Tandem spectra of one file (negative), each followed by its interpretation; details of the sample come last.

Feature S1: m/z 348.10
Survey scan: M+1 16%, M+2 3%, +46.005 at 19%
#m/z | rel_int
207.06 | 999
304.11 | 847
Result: [M-H]- of C16H19N3O4S; probably Ampicillin, CC1(C)SC2C(NC(=O)C(N)c3ccccc3)C(=O)N2C1C(=O)O or a near isomer. (p = 0.73). Retention 10.1 min. Collision energy 35.
Chance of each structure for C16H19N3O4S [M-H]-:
- Ampicillin, CC1(C)SC2C(NC(=O)C(N)c3ccccc3)C(=O)N2C1C(=O)O: 73%
- Penicillin T, CC1(C)SC2C(NC(=O)Cc3ccc(N)cc3)C(=O)N2C1C(=O)O: 4%
- none of these: 23%

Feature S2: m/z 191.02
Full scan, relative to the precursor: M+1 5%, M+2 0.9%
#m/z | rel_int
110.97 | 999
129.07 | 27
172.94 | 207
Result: Best ion formula, uncertain: C6H7O7-. This scan alone may not settle the call. Retention 10.0 min. Collision energy 35.

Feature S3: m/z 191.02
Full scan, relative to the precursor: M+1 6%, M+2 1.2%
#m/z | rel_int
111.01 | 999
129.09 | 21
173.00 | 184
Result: Tentatively Citric acid, O=C(O)CC(O)(CC(=O)O)C(=O)O or a related isomer (C6H8O7, [M-H]-). (p = 0.57). Retention 9.8 min. Collision energy 35.
Chance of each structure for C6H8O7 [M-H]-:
- Citric acid, O=C(O)CC(O)(CC(=O)O)C(=O)O: 32%
- Glucaro-1,4-lactone, O=C1OC(C(O)C(=O)O)C(O)C1O: 5%
- none of these: 63%

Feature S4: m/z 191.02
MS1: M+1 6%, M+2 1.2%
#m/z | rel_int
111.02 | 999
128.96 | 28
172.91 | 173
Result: Reads as inorganic or metal-containing ion. This scan alone may not settle the call. (p = 0.78). Retention 9.8 min. Collision energy 35.

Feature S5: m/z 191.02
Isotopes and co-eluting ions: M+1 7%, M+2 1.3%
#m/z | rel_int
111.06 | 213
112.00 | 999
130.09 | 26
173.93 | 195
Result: Best ion formula, uncertain: C6H7O7-. This scan alone may not settle the call. Retention 9.8 min. Collision energy 35.

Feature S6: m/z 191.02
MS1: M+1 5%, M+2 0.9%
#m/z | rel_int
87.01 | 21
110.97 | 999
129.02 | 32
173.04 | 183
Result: Best ion formula, uncertain: C6H7O7-. This scan alone may not settle the call. Retention 9.9 min. Collision energy 35.

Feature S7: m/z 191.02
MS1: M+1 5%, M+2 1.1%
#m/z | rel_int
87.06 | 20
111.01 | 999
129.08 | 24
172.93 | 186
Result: [M-H]- of C6H8O7; best candidate, uncertain: Citric acid, O=C(O)CC(O)(CC(=O)O)C(=O)O. Retention 9.9 min. Collision energy 35.

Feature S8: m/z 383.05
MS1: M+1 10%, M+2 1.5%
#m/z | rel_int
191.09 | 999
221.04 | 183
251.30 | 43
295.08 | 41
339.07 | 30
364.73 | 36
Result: Best ion formula, uncertain: C12H15O14-. Another ion of the same compound would help confirm this. Retention 9.8 min. Collision energy 35.

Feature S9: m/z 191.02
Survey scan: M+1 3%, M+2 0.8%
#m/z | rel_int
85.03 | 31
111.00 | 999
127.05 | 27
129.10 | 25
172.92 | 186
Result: Best ion formula, uncertain: C6H7O7-. This scan alone may not settle the call. Retention 10.0 min. Collision energy 35.

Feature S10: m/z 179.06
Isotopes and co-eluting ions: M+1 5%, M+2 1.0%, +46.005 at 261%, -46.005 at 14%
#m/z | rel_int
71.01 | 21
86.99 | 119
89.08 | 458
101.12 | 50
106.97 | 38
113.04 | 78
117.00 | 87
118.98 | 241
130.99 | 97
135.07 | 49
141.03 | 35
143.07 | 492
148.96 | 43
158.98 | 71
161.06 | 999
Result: Best ion formula, uncertain: C6H11O6-. Another ion of the same compound would help confirm this. Retention 10.0 min. Collision energy 35.

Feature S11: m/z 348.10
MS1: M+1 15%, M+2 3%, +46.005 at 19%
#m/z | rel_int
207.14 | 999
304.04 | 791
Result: Best ion formula, uncertain: C16H18N3O4S-. This scan alone may not settle the call. Retention 10.1 min. Collision energy 35.

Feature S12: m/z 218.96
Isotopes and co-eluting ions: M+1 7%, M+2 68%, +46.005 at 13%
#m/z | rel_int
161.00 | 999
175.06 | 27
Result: Best ion formula, uncertain: C8H5Cl2O3-. This scan alone may not settle the call. Retention 9.8 min. Collision energy 35.

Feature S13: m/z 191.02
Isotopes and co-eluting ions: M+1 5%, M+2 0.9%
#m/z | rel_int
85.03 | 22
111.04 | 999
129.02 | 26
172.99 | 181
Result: Best ion formula, uncertain: C6H7O7-. This scan alone may not settle the call. Retention 9.9 min. Collision energy 35.

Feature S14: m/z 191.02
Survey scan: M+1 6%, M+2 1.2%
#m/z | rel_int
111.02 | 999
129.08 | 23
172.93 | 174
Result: Best ion formula, uncertain: C6H7O7-. This scan alone may not settle the call. Retention 9.8 min. Collision energy 35.

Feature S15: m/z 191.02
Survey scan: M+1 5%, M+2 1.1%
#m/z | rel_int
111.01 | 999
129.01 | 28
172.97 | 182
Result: Best ion formula, uncertain: C6H7O7-. Retention 9.8 min. Collision energy 35.

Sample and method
Listed for the study as a whole: Jatropha curcas, blank sample
Mass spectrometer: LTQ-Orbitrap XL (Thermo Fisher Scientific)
This injection: dev stage: stage 2; tissue: fruit; organism: Jatropha curcas
Project: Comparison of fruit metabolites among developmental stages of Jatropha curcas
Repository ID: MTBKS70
